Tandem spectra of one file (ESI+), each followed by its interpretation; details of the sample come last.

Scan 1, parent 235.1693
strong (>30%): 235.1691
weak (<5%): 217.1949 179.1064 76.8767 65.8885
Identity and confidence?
Tentative composition C15H23O2+. Eluted at 16.1 min. CE 21.

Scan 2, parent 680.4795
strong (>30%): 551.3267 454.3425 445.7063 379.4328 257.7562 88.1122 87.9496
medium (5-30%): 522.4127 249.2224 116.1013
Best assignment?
The ion is C42H67NO4P+. This ion alone may not settle the call. Eluted at 16.1 min. CE 21.

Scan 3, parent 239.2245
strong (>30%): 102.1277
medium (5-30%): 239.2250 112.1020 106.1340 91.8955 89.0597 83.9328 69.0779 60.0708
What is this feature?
Not annotated. Eluted at 16.1 min. CE 21.

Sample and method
Organism: Homo sapiens; human cytomegalovirus
Instrument: Thermo Orbitrap Exploris 240
Material: cultured primary fibroblast cells
Dose: 100 ug/mL
Time: 72 hours post infection
Method: positive mode, reversed phase C18
Treatment: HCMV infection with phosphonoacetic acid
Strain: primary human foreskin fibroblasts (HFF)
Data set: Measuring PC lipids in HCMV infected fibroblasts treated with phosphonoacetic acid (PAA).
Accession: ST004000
